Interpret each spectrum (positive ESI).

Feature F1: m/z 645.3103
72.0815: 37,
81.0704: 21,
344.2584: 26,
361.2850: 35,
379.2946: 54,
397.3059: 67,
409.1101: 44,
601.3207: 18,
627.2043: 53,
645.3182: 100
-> By mass alone: 81.0704 C6H9+, 72.0815 C4H10N+. The spectrum may be mixed. Retention time: 5.8 min. Collision energy 40.

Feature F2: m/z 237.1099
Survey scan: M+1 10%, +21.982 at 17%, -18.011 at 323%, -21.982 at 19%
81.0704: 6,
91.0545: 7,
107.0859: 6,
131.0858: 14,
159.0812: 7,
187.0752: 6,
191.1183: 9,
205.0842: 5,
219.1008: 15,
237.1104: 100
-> Mass differences fit H2O to 219.1008, CH4O to 205.0842. By mass alone: 107.0859 C8H11+, 81.0704 C6H9+. Retention time: 5.8 min. Collision energy 40.

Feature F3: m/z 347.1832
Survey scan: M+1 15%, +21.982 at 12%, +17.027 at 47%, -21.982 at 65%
64.9778: 3,
81.0702: 2 (C6H9+),
105.0697: 2 (C8H9+),
136.0612: 2,
300.9486: 2,
300.9867: 2,
301.1253: 3,
315.0842: 2,
329.1717: 2 (C18H26NaO4+ (H2O lost)),
347.1819: 100 (C18H28NaO5+ precursor)
-> Tentative composition C18H28NaO5+. This ion alone may not settle the call. (p = 0.78). Retention time: 5.8 min. Collision energy 40.

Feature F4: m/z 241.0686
69.0342: 25 (C4H5O+ (C5H9NaO5 lost)),
69.0706: 18 (C5H9+ (C4H5NaO6 lost)),
81.0705: 20 (C6H9+ (C3H5NaO6 lost)),
93.0704: 26 (C7H9+ (C2H5NaO6 lost)),
95.0860: 20 (C7H11+ (C2H3NaO6 lost)),
111.0808: 31 (C7H11O+ (C2H3NaO5 lost)),
157.0863: 19 (C8H13O3+ (CHNaO3 lost)),
195.1378: 23,
209.1157: 58,
241.0686: 100 (C9H14NaO6+ precursor)
-> Likely formula C9H14O6 ([M+Na]+, ion C9H14NaO6+). This scan alone may not settle the call. (p = 0.76) The spectrum may be mixed. Retention time: 5.8 min. Collision energy 40.

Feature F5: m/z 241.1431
69.0342: 13 (C4H5O+ (C9H16O3 lost)),
69.0707: 10 (C5H9+ (C8H12O4 lost)),
93.0704: 15 (C7H9+ (C6H12O4 lost)),
111.0808: 15 (C7H11O+ (C6H10O3 lost)),
157.0865: 12 (C8H13O3+ (C5H8O lost)),
195.1379: 13 (C12H19O2+ (CH2O2 lost)),
209.1157: 34,
209.1355: 10,
213.9686: 17,
241.1429: 100 (C13H21O4+ precursor)
-> Composition C13H21O4+; not identified further. (p = 0.96) The spectrum may be mixed. Retention time: 5.8 min. Collision energy 40.

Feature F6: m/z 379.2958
67.0548: 8 (C5H7+),
70.0658: 24 (C4H8N+),
72.0814: 41 (C4H10N+),
79.0549: 8 (C6H7+),
81.0705: 10 (C6H9+),
93.0703: 11 (C7H9+),
95.0860: 8 (C7H11+),
216.7851: 11,
361.2851: 44 (C22H37N2O2+ (H2O lost)),
379.2953: 100 (C22H39N2O3+ precursor)
-> Likely formula C22H38N2O3 ([M+H]+, ion C22H39N2O3+). (p = 0.77) The spectrum may be mixed. Retention time: 5.8 min. Collision energy 40.

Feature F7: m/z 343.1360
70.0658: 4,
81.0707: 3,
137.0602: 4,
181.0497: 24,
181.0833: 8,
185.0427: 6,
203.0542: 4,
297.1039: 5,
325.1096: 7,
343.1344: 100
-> Mass differences fit C6H10O5 to 181.0833. By mass alone: 81.0707 C6H9+, 70.0658 C4H8N+. The spectrum may be mixed. Retention time: 5.8 min. Collision energy 40.

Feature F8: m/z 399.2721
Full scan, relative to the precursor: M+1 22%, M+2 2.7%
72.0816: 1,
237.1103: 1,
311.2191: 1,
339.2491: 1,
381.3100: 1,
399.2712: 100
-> Tentative composition C20H40NaO6+. This scan alone may not settle the call. Retention time: 5.8 min. Collision energy 40.

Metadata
Organism: Triticum aestivum
MS platform: Thermo Q Exactive HF-X Orbitrap
Strain: Zhoumai 22
Extract: 80% methanol
Method: positive polarity, C18
Material: grain
This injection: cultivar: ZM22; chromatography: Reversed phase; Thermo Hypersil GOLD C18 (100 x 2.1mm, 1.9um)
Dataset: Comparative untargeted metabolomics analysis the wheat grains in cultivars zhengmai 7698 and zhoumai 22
